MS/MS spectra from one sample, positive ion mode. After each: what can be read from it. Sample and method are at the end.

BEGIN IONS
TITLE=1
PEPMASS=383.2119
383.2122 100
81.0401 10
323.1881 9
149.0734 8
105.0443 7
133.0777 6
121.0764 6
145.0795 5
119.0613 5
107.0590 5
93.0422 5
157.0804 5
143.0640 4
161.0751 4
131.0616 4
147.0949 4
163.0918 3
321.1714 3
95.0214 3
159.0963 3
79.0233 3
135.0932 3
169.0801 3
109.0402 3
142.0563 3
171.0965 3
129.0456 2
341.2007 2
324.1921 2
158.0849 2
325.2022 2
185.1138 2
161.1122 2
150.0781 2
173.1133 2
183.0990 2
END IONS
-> Mass differences fit C2H2O to 341.2007. Small ions: 109.0402 C5H5N2O+, 105.0443 C6H5N2+. No confident formula. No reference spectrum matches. Retention time: 5.3 min.

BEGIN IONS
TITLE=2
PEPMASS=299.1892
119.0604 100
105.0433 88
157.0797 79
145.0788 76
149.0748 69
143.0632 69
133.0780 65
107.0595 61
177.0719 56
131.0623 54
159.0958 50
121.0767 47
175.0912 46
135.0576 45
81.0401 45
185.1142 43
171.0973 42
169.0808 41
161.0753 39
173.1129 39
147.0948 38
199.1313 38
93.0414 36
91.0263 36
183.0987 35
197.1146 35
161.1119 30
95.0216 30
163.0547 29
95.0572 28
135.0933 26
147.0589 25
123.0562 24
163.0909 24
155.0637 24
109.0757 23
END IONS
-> Small ions: 109.0757 C6H9N2+. No confident formula. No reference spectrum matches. Retention time: 5.3 min.

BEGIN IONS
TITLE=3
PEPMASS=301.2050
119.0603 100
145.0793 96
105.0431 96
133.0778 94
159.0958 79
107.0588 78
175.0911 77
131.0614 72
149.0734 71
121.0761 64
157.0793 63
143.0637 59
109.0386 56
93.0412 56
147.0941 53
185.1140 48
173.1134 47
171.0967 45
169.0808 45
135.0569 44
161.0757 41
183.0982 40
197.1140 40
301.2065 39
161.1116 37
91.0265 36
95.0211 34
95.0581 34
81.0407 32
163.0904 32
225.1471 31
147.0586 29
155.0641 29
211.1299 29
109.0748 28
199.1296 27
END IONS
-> No confident formula. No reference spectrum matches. Retention time: 5.3 min.

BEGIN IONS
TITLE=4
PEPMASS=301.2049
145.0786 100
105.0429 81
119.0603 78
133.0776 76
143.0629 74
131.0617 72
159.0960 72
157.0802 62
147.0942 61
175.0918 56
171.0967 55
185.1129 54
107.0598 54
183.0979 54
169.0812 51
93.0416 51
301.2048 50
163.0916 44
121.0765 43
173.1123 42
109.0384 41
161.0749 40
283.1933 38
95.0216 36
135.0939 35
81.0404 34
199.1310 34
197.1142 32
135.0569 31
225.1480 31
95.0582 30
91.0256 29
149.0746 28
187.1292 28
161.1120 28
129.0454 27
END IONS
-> Mass differences fit H2O to 283.1933. No confident formula. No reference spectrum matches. Retention time: 5.4 min.

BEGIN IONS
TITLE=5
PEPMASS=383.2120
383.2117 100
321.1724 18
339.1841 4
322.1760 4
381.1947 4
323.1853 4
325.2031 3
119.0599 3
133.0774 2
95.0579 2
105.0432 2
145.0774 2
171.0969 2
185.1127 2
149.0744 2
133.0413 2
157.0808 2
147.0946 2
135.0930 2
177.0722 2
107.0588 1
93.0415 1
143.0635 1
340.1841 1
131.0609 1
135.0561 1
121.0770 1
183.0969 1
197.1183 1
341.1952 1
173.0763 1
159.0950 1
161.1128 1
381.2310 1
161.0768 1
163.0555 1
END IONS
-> Small ions: 119.0599 C7H7N2+. No confident formula. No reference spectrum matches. Retention time: 5.4 min.

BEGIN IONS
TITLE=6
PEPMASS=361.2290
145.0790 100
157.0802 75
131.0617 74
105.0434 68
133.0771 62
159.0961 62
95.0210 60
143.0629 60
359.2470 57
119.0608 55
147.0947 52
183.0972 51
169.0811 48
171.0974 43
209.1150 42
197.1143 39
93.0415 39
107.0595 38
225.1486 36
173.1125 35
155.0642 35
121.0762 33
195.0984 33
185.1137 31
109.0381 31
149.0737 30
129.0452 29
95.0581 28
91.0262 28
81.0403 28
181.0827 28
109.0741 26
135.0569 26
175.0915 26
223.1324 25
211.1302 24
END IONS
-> Small ions: 129.0452 C8H5N2+, 119.0608 C7H7N2+. No confident formula. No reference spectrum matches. Retention time: 5.4 min.

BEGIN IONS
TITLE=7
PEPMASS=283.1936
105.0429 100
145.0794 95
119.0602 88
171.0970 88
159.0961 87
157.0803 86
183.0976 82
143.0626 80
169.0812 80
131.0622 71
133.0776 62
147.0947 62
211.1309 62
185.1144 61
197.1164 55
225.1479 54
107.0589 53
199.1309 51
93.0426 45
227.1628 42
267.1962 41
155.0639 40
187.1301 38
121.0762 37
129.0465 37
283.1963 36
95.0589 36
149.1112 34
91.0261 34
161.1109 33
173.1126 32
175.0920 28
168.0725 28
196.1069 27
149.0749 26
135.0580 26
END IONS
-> No confident formula. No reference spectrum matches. Retention time: 5.4 min.

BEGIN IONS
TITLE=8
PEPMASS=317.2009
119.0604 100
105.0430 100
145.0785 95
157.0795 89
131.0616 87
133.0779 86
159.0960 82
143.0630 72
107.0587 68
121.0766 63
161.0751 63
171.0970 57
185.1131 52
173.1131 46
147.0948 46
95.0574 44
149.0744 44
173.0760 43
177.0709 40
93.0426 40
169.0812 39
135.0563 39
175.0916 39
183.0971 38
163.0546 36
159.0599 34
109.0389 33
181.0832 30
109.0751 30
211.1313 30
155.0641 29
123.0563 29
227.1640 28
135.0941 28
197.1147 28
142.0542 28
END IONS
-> Small ions: 163.0546 C13H7+, 119.0604 C7H7N2+. No confident formula. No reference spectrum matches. Retention time: 5.4 min.

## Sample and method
Organism or sample type: Sarcophyton glaucum
MS platform: maXis
Preparation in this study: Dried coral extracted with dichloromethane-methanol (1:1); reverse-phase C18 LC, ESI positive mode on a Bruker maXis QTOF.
Run details: setting: marine, 5-30 m depth; extract: dichloromethane-methanol (1:1); method: C18 reverse phase, ESI positive, maXis; material: soft coral, dried
Project: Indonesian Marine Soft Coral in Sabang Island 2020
Tags: Diterpenoid, Cembrane, Sabang Island
